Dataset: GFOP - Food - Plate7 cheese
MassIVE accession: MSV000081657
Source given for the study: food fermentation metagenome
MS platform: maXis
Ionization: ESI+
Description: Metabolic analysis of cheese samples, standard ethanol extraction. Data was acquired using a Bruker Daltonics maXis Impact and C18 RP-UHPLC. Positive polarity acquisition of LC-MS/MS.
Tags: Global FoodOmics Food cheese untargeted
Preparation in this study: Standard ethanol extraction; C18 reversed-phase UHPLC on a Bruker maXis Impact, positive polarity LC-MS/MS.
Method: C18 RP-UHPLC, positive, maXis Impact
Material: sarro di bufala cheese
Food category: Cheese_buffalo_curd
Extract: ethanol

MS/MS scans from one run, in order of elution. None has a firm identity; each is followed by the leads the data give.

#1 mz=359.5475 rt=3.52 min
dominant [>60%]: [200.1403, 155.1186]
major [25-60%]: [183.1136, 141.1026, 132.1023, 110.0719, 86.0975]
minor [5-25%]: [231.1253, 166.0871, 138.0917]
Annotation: Fragments with one fitting formula: 155.1186 C8H15N2O+, 141.1026 C7H13N2O+, 138.0917 C8H12NO+, 132.1023 C6H14NO2+.

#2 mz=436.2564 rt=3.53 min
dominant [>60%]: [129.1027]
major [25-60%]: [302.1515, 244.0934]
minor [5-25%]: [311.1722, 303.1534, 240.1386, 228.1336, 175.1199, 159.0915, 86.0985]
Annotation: Fragments with one fitting formula: 159.0915 C10H11N2+, 129.1027 C6H13N2O+. Commonly read as 159.0915 (tryptophan immonium), though other structures fit.

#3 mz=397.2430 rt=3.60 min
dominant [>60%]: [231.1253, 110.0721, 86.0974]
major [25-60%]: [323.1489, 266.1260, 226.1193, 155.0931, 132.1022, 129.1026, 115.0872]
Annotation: Fragments with one fitting formula: 132.1022 C6H14NO2+, 129.1026 C6H13N2O+, 115.0872 C5H11N2O+.

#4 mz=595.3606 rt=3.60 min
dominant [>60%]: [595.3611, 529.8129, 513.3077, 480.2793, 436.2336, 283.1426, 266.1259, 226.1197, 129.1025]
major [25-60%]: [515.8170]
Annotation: Fragments with one fitting formula: 129.1025 C6H13N2O+.

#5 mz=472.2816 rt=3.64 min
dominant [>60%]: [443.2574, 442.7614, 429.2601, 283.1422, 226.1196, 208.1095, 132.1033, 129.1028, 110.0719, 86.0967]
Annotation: Fragments with one fitting formula: 129.1028 C6H13N2O+, 86.0967 C5H12N+. Commonly read as 86.0967 (leucine or isoleucine immonium), though other structures fit.

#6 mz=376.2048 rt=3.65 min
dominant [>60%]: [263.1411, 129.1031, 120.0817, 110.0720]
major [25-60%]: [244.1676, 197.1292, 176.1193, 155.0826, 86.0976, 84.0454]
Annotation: Fragments with one fitting formula: 129.1031 C6H13N2O+.

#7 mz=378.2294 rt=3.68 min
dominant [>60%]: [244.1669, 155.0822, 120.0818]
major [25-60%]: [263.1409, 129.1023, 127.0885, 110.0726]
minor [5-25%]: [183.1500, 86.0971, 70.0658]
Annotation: Fragments with one fitting formula: 129.1023 C6H13N2O+, 86.0971 C5H12N+, 70.0658 C4H8N+. Commonly read as 86.0971 (leucine or isoleucine immonium), 70.0658 (proline immonium), though other structures fit.

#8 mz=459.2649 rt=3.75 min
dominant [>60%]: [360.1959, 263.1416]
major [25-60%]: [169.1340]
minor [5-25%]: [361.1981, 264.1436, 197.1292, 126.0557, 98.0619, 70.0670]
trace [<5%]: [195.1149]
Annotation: Fragments with one fitting formula: 169.1340 C9H17N2O+, 126.0557 C6H8NO2+.
